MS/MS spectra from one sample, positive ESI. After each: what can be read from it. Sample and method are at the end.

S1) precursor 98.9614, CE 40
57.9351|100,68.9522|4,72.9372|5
Likely inorganic or metal-containing ion. tR 7.1 min.

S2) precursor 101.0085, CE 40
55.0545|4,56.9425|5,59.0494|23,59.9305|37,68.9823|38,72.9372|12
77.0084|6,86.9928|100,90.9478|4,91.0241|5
Reads as magnesium adduct ion (MgC2H5O3+). tR 7.0 min.

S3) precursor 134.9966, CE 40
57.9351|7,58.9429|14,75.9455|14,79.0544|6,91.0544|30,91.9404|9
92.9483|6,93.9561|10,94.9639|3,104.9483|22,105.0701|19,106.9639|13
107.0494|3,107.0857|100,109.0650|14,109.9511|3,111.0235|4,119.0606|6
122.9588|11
Likely inorganic or metal-containing ion. A better scan would help confirm this. The spectrum may be mixed. tR 6.8 min.

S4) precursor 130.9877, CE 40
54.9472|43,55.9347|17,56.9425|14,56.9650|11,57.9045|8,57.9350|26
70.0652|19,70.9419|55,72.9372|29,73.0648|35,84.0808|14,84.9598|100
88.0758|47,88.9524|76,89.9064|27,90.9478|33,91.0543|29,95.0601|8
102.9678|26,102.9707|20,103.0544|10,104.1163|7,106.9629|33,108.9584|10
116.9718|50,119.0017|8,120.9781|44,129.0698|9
Likely inorganic or metal-containing ion. The spectrum may be mixed. tR 7.0 min.

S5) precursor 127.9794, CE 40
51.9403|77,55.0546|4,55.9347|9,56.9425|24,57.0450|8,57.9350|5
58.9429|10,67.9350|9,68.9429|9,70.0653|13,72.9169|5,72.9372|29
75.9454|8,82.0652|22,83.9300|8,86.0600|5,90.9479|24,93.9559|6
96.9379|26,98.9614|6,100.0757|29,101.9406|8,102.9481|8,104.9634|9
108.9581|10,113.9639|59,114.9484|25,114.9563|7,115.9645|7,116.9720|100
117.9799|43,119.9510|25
Likely inorganic or metal-containing ion. The spectrum may be mixed. tR 7.1 min.

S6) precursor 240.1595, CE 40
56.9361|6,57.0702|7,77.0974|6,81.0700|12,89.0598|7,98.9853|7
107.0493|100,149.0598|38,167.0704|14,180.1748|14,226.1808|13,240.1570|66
Candidate ion formulas, none certain: C13H22NO3+ (score 0.47, explains 60%). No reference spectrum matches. tR 7.1 min.

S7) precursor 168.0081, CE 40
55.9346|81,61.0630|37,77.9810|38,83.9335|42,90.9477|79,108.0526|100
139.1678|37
Reads as iron adduct ion (FeC3H12O4+). A better scan would help confirm this. tR 7.1 min.

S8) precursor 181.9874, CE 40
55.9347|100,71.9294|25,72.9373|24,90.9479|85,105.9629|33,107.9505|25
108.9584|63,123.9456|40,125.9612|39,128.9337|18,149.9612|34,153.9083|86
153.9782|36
Likely inorganic or metal-containing ion. tR 6.9 min.

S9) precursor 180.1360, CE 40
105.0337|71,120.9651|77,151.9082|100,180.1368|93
Composition C9H19NNaO+; not identified further. This ion alone may not settle the call. tR 7.1 min.

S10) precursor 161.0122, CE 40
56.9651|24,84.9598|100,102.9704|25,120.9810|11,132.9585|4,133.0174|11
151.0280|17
Reads as calcium adduct ion (CaC4H9O4+). tR 7.0 min.

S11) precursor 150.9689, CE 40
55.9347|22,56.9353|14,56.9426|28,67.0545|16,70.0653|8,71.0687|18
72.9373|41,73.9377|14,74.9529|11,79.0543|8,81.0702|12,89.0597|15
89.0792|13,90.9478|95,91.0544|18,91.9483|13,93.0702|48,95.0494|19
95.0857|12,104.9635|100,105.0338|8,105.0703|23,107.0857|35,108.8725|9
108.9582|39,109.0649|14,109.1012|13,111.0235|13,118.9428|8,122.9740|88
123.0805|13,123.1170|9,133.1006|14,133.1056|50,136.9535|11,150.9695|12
Precursor loses CO to 122.9740, C2H2O to 108.9582, CH2O2 to 104.9635, C2H4O2 to 90.9478. No confident formula. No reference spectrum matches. tR 6.9 min.

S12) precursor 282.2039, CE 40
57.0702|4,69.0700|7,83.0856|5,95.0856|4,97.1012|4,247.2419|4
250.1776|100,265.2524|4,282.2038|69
Precursor loses CH4O to 250.1776. No confident formula. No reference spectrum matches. tR 7.2 min.

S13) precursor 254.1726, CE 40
81.0186|54,94.0264|33 <C3H5NNaO+ loss of C9H20O2>,108.0421|9 <C4H7NNaO+ loss of C8H18O2>,122.0576|4 <C5H9NNaO+ loss of C7H16O2>,136.0734|8 <C6H11NNaO+ loss of C6H14O2>,150.0892|15 <C7H13NNaO+ loss of C5H12O2>
164.1048|19 <C8H15NNaO+ loss of C4H10O2>,178.1201|10 <C9H17NNaO+ loss of C3H8O2>,207.1595|100,222.1464|30 <C11H21NNaO2+ loss of CH4O>,236.1622|18 <C12H23NNaO2+ loss of H2O>,237.1708|3
254.1726|79 <precursor>
Ion formula probably C12H25NNaO3+. tR 7.0 min.

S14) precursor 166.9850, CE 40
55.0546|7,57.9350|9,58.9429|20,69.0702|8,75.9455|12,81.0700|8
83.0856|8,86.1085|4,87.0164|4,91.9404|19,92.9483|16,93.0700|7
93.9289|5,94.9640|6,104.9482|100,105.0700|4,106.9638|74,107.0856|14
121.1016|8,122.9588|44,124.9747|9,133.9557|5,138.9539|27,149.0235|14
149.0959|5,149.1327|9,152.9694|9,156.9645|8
Likely inorganic or metal-containing ion. tR 7.1 min.

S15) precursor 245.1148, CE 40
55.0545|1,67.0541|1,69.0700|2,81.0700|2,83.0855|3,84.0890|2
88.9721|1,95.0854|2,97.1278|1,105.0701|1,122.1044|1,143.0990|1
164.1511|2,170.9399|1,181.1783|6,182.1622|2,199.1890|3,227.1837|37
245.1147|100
Composition C13H18NaO3+; not identified further. This ion alone may not settle the call. tR 7.1 min.

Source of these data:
Species: Mus musculus
Mass spectrometer: Thermo Q Exactive HF hybrid Orbitrap
Study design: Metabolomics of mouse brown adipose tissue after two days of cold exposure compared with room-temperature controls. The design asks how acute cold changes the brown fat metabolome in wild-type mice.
Sample: time: 2 days; genotype: wild type; treatment: cold exposure 4 C; method: positive mode, BEH C18; material: brown adipose tissue
Project: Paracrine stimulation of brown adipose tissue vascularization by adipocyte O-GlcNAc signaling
